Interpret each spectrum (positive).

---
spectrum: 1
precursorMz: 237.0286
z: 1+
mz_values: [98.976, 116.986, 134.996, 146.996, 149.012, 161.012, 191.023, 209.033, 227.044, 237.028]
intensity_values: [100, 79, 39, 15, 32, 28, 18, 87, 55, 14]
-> Reads as calcium adduct ion (CaC6H13O7+). tR 0.3 min.

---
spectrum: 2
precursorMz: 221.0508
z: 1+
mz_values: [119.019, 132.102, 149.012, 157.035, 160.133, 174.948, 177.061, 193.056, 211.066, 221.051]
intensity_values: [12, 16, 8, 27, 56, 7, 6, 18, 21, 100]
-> Losses from the precursor: CO to 193.056, CO2 to 177.061, CH2O2 + H2O to 157.035. Formula: undetermined. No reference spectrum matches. tR 0.3 min.

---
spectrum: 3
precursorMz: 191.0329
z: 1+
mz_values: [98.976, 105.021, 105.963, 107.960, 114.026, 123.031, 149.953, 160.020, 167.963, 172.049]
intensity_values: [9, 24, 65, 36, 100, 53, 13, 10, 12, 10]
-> Formula: undetermined. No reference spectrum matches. tR 0.3 min.

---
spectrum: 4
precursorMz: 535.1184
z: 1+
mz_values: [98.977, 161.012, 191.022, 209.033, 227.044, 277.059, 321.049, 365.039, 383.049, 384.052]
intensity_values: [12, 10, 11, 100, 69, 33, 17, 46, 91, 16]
annotation: ["C3HNOS+•", null, null, null, null, null, null, null, null, null]
-> Best ion formula, uncertain: C23H24N6NaO4S2+. tR 0.4 min.
Candidates for C23H24N6O4S2 [M+Na]+, with the chance of each: CCn1c(SCC(=O)Nc2ccc(S(=O)(=O)Nc3onc(C)c3C)cc2)nnc1-c1ccccc1 0.38; other 0.62

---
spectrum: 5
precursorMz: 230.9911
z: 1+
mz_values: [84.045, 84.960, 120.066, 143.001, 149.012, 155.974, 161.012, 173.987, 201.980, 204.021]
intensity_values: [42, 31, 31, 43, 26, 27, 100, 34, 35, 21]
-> Formula: undetermined. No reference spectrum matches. tR 0.4 min.

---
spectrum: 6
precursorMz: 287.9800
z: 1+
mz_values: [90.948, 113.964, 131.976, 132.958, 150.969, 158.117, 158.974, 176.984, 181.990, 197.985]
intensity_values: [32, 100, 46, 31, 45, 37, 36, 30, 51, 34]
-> Reads as inorganic or metal-containing ion. tR 0.4 min.

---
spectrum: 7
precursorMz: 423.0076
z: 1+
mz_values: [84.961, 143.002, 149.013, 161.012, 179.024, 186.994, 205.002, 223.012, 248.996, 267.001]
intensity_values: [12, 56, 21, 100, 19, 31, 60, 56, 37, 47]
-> Reads as metal adduct ion. tR 0.5 min.

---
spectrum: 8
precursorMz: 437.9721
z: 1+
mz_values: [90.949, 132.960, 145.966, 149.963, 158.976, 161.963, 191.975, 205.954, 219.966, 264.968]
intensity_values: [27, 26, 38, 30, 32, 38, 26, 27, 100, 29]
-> Reads as inorganic or metal-containing ion. tR 0.5 min.

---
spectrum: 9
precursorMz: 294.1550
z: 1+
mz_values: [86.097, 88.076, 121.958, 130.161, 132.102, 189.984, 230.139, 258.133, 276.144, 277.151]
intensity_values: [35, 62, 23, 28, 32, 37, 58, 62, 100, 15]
annotation: ["C5H12N+", "C4H10NO+", null, null, "C6H14NO2+", null, "C11H20NO4+ (loss of CH2O2 + H2O)", "C12H20NO5+ (loss of 2 H2O)", "C12H22NO6+ (loss of H2O)", null]
-> C12H24NO7+; most likely C12H23NO7 as [M+H]+. No structure assigned. Likely class: Carboxylic acids and derivatives. tR 0.5 min.

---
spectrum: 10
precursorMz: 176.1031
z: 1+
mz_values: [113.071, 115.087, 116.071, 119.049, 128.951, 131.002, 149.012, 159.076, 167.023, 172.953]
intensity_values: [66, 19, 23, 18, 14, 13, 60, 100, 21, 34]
annotation: ["C5H9N2O+ (loss of CH5NO2)", "C5H11N2O+ (loss of CH3NO2)", "C5H10NO2+ (loss of CH4N2O)", null, null, null, null, "C6H11N2O3+ (loss of NH3)", null, null]
-> [M+H]+ of C6H13N3O3; a weak lead is Citrulline, NC(=O)NCCCC(N)C(=O)O or something close to it. Likely class: Carboxylic acids and derivatives. tR 0.7 min.
Candidates for C6H13N3O3 [M+H]+, with the chance of each: Citrulline, NC(=O)NCCCC(N)C(=O)O 0.48; other 0.52

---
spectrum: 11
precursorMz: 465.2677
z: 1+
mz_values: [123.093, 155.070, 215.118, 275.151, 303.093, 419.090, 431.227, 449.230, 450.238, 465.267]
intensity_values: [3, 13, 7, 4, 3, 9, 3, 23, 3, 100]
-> Composition C20H42NaO10+; not identified further. This ion alone may not settle the call. tR 3.0 min.

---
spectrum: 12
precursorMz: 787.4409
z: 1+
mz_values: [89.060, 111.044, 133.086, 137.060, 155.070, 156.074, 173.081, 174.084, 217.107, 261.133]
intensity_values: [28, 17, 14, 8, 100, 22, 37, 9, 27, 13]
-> Fragments with one fitting formula: 89.060 C4H9O2+. Commonly read as 89.060 (polyethylene glycol unit), though other structures fit. Formula: undetermined. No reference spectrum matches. tR 4.4 min.

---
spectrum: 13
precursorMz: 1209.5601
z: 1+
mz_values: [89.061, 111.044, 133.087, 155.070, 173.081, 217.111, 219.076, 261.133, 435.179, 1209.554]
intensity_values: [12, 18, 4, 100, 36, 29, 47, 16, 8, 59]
annotation: [null, "C6H7O2+", null, null, null, null, null, "C12H21O6+", "C26H27O6+", "C56H89O28+ precursor"]
-> Best ion formula, uncertain: C56H89O28+. This ion alone may not settle the call. tR 5.2 min.

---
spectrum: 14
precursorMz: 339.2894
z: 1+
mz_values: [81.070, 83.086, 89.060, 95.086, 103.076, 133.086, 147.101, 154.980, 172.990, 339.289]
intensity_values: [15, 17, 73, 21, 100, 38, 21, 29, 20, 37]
annotation: ["C6H9+", "C6H11+", null, "C7H11+", "C5H11O2+", null, "C7H15O3+", null, null, "C21H39O3+ precursor"]
-> Tentatively the lipid MG 18:1 (C21H40O4, [M+H-H2O]+). tR 8.0 min.

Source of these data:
Species: Homo sapiens
Instrument: Q Exactive
Preparation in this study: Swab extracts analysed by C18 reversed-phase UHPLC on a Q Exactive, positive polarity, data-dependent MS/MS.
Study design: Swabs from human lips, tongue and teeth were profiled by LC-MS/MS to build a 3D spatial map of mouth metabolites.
Method: C18 RP-UHPLC, Q Exactive, positive mode
Material: mouth swab
Project: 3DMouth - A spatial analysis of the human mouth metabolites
Tags: Human, Swab, Mouth, Teeth
Accession: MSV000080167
